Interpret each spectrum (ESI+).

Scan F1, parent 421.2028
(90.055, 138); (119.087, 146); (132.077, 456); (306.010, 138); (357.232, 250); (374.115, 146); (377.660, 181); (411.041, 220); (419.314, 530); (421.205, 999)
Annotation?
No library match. No confident formula. Low-mass fragments fit 90.055 C3H8NO2+. tR 4.1 min.

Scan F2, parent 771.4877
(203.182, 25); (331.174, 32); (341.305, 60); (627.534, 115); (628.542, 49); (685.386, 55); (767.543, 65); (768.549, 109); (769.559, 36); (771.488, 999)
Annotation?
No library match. No confident formula. tR 4.9 min.

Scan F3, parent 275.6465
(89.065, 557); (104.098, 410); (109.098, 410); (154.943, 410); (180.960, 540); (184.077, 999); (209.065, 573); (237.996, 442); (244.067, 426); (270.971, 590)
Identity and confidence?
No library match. No confident formula. tR 3.6 min.

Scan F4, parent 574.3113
(88.040, 354) C3H6NO2+; (106.051, 290) C3H8NO3+; (184.076, 458) C12H10NO+; (299.163, 302); (389.302, 963); (402.308, 199); (420.214, 195) C19H35NO7P+; (469.273, 207) C25H42O6P+; (572.366, 470); (574.313, 999) precursor
Identity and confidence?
A weak lead: LPS 22:4, C28H48NO9P, [M+H]+. This scan alone may not settle the call. Estimated probability 0.69. tR 4.4 min.

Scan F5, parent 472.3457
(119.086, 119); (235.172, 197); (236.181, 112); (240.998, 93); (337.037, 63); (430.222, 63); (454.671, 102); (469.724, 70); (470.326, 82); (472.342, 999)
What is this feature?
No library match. No confident formula. Low-mass fragments fit 119.086 C9H11+. tR 4.1 min.

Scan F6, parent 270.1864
(121.100, 52); (131.080, 58); (162.096, 65); (178.123, 279) C11H16NO+ (C7H8 lost); (193.148, 378); (194.152, 100); (194.989, 58); (197.039, 65); (233.077, 56); (270.184, 999) precursor
Annotation?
C18H24NO+; most likely C18H23NO as [M+H]+. No structure assigned. Estimated probability 0.81. tR 4.3 min.

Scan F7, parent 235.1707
(100.996, 8); (135.079, 7); (139.111, 7) C9H15O+ (C6H8O lost); (163.936, 7); (176.037, 8); (179.061, 7); (179.106, 101) C11H15O2+ (C4H8 lost); (216.141, 12); (219.146, 8); (235.170, 999) precursor
Annotation?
C15H23O2+; most likely C15H22O2 as [M+H]+. No structure assigned. Estimated probability 0.80. tR 4.2 min.
Ranked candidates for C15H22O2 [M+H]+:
  heptyl 2-methylbenzoate, CCCCCCCOC(=O)c1ccccc1C: 0.11
  other: 0.89

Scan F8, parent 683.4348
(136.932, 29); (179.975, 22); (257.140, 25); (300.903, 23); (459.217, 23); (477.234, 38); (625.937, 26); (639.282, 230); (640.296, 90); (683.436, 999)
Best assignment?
Best ion formula, uncertain: C35H64NaO11+. This ion alone may not settle the call. tR 4.8 min.

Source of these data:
Organism or sample type: Mus musculus
MS platform: Bruker impact HD (Q-TOF)
Run details: material: fetal brain; time: embryonic day 17.5
Project: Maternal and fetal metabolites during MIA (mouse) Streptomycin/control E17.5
